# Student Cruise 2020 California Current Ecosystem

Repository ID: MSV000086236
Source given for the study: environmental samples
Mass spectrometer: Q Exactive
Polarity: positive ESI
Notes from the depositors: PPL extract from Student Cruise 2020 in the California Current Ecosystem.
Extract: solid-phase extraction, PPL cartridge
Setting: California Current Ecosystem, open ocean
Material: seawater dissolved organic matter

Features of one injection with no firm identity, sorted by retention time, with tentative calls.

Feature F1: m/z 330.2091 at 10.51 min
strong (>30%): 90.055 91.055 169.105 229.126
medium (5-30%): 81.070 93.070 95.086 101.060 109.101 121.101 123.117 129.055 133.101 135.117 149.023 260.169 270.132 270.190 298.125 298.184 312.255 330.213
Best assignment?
Mass differences fit CH4O to 298.184, C2H4O2 to 270.190. Likely formula C17H31NO3S ([M+H]+, ion C17H32NO3S+). This scan alone may not settle the call. (p = 0.83)

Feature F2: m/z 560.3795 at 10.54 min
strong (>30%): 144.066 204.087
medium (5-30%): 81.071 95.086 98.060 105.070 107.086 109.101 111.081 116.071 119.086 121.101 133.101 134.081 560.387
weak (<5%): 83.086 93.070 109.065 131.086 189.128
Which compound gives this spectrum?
Candidate ion formulas, none certain: C29H54NO9+ (100% of fragment height). Assuming C29H54NO9+: main product ions: 204.087 C8H14NO5+, 121.101 C9H13+, 107.086 C8H11+.

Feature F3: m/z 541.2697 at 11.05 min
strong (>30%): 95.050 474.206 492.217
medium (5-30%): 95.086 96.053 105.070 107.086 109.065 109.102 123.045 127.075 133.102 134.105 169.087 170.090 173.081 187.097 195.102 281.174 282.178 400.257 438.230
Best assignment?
Small ions: 169.087 C9H13O3+, 133.102 C10H13+, 127.075 C7H11O2+, 109.102 C8H13+, 95.050 C6H7O+. Candidate ion formulas, none certain: C33H37N2O5+ (78% of fragment height).

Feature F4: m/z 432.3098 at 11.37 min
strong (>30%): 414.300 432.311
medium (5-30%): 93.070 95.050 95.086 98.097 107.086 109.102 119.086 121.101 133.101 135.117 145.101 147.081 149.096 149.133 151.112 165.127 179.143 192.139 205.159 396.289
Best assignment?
Mass differences fit H2O to 414.300. Assigned ions: 151.112 C10H15O+, 121.101 C9H13+, 109.102 C8H13+. Ion formula C26H42NO4+; adduct and structure open. (p = 1.00)

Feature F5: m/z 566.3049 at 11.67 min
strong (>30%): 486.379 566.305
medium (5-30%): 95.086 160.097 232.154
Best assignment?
Small ions: 160.097 C7H14NO3+, 95.086 C7H11+.

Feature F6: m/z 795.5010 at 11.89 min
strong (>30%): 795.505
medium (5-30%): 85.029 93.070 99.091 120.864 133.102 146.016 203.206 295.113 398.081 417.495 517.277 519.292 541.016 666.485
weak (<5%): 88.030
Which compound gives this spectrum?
Small ions: 133.102 C10H13+, 93.070 C7H9+, 85.029 C4H5O2+.

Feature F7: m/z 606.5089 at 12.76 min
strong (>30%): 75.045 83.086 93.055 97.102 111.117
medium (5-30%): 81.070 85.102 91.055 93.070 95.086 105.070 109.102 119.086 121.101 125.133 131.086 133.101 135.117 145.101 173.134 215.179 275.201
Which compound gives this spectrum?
Peaks explained: 97.102 C7H13+, 93.055 C3H9O3+. Best ion formula, uncertain: C37H68NO5+.

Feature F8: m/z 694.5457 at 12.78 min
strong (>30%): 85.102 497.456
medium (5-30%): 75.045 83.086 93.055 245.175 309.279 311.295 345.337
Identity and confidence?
Candidate ion formulas, none certain: C37H76NO10+ (83% of fragment height). The first would be C37H72O10 as [M+NH4]+. Assuming C37H76NO10+: peaks explained: 497.456 C31H61O4+, 345.337 C21H45O3+, 245.175 C13H25O4+, 93.055 C3H9O3+, 85.102 C6H13+, 75.045 C3H7O2+.
